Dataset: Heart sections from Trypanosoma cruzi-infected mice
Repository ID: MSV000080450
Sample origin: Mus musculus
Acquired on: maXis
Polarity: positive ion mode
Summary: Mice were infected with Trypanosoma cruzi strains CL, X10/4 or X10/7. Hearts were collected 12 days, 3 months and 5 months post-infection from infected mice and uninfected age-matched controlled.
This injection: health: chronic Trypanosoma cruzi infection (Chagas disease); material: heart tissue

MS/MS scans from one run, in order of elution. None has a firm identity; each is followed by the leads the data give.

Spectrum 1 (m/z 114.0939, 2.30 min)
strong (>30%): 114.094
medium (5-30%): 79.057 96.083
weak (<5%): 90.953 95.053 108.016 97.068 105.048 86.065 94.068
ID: Losses from the precursor: H2O to 96.083, H2O + NH3 to 79.057. Formula: undetermined. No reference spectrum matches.

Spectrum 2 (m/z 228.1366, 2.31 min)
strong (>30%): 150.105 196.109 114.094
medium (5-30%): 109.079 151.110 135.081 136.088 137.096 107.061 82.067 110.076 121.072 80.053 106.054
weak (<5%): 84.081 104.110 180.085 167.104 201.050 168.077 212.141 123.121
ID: Tentative composition C10H18N3O3+.

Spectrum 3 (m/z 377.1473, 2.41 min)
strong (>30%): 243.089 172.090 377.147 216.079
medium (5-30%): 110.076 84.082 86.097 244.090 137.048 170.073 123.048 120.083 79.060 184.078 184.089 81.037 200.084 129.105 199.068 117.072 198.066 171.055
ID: [M+H]+ of C17H20N4O6, probably Riboflavin, Cc1cc2nc3c(=O)[nH]c(=O)nc-3n(CC(O)C(O)C(O)CO)c2cc1C. Likely class: Pteridines and derivatives.
Candidates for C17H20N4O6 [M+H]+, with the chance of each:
- Riboflavin, Cc1cc2nc3c(=O)[nH]c(=O)nc-3n(CC(O)C(O)C(O)CO)c2cc1C 0.74
- Cc1cc2nc(-c3nnco3)c(=O)n(CC(O)C(O)C(O)CO)c2cc1C 0.07
- Cc1cc2nc3[nH]c(=O)n(CC(O)C(O)C(O)CO)c(=O)c3nc2cc1C 0.06
- not listed 0.13
Peak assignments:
- 377.147: C17H21N4O6+ precursor
- 243.089: C12H11N4O2+ (*n1c2nc(=O)[nH]c(=O)c-2nc2cc(C)c(C)cc21)
- 198.066: C11H8N3O+
- 184.078: C12H10NO+
- 171.055: C10H7N2O+
- 86.097: C5H12N+
- 84.082: C5H10N+

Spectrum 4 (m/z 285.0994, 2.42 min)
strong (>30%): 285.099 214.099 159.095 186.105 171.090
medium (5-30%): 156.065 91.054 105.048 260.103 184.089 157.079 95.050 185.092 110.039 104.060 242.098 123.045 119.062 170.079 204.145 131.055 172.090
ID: Losses from the precursor: C6H10O5 to 123.045. Fragments with one fitting formula: 91.054 C7H7+. Possible markers: 91.054 (benzyl or tropylium). Formula: undetermined. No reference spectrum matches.

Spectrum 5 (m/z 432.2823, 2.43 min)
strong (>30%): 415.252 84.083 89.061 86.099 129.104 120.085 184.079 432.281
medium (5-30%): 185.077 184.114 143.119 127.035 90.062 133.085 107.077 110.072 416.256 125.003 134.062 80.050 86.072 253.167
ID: Tentative composition C18H42NO10+. This spectrum alone may not be enough to confirm it. Some main peaks are unassigned, so the spectrum may be mixed.

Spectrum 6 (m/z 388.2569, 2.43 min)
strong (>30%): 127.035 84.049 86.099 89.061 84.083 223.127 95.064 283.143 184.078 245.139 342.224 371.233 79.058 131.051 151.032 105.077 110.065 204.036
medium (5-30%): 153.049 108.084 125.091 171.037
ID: Tentative composition C16H38NO9+. This scan alone may not settle the call. Some main peaks are unassigned, so the spectrum may be mixed.

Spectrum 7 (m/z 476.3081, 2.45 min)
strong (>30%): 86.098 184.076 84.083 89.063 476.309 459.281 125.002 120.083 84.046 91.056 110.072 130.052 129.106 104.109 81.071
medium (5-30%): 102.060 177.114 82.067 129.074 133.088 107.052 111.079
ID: Losses from the precursor: NH3 to 459.281. Fragments with one fitting formula: 104.109 C5H14NO+, 84.046 C4H6NO+, 81.071 C6H9+. Possible markers: 104.109 (choline), 84.046 (glutamate or glutamine fragment). Formula: undetermined. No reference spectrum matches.

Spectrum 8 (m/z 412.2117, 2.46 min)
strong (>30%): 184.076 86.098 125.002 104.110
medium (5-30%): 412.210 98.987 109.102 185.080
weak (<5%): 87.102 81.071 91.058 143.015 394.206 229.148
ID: Tentatively the lipid LPC 9:1;O (C17H34NO8P, [M+H]+).
Peak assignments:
- 412.210: C17H35NO8P+ precursor
- 184.076: C12H10NO+
- 109.102: C8H13+
- 81.071: C6H9+

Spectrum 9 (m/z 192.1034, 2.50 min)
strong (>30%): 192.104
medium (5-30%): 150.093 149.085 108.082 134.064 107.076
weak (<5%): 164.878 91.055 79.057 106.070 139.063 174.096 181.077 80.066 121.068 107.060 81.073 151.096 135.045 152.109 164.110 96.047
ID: Composition C11H14NO2+; not identified further. This scan alone may not settle the call.

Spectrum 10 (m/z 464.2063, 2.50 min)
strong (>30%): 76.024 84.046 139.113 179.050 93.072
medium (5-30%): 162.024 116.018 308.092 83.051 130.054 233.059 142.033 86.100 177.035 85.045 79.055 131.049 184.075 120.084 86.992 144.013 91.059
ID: Likely formula C19H33N3O8S ([M+H]+, ion C19H34N3O8S+). Likely class: Carboxylic acids and derivatives.
Candidates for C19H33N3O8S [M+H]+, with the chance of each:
- GSHNA, CCCCCC1OC(O)CC1SCC(NC(=O)CCC(N)C(=O)O)C(=O)NCC(=O)O 0.30
- 4-hydroxynonenal glutathione, CCCCCC(O)C(CC=O)SCC(NC(=O)CCC(N)C(=O)O)C(=O)NCC(=O)O 0.21
- not listed 0.49
Peak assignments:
- 308.092: C10H18N3O6S+
- 162.024: C5H8NO3S+
- 144.013: CH6NO7+
- 139.113: C9H15O+
- 131.049: C9H7O+
- 120.084: C5H14NS+
- 116.018: C4H6NOS+
- 93.072: C7H9+
- 91.059: C4H11S+
- 84.046: C4H6NO+
- 79.055: C6H7+

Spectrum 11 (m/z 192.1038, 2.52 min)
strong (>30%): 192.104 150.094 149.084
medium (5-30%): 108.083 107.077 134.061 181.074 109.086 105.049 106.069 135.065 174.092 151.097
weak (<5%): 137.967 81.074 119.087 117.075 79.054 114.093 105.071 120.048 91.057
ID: Composition C11H14NO2+; not identified further. This scan alone may not settle the call.

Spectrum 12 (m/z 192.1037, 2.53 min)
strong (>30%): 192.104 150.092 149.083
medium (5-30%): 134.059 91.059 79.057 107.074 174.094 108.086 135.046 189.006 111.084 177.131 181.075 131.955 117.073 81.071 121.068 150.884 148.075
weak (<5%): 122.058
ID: Tentative composition C11H14NO2+.
Peak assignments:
- 192.104: C11H14NO2+ precursor
- 150.092: C9H12NO+
- 148.075: C9H10NO+
- 134.059: C8H8NO+
- 81.071: C6H9+

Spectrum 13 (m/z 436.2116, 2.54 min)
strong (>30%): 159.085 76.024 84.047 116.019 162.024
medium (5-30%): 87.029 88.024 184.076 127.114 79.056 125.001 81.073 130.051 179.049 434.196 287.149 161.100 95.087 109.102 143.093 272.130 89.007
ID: Likely formula C18H33N3O7S ([M+H]+, ion C18H34N3O7S+).

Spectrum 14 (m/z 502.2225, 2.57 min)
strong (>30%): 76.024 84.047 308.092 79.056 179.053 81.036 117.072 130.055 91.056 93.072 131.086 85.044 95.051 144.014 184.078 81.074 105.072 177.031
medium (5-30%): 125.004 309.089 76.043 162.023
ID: Likely formula C22H35N3O8S ([M+H]+, ion C22H36N3O8S+). Likely class: Carboxylic acids and derivatives. This scan alone may not settle the call.
Candidates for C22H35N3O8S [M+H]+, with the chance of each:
- CCCCCC=CC=CC(CC(=O)O)SCC(NC(=O)CCC(N)C(=O)O)C(=O)NCC(=O)O (in silico) 0.10
- not listed 0.90
Peak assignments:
- 309.089: C14H17N2O4S+
- 308.092: C10H18N3O6S+
- 179.053: C10H11OS+
- 177.031: C8H5N2O3+
- 162.023: C5H8NO3S+
- 144.014: CH6NO7+
- 131.086: C10H11+
- 117.072: C6H13S+
- 105.072: C5H13S+
- 95.051: C6H7O+
- 91.056: C4H11S+
- 79.056: C6H7+

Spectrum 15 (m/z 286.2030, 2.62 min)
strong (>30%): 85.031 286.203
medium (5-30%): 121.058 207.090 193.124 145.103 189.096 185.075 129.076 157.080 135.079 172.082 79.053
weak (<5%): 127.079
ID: Composition C15H28NO4+; not identified further. This scan alone may not settle the call. Some main peaks are unassigned, so the spectrum may be mixed.
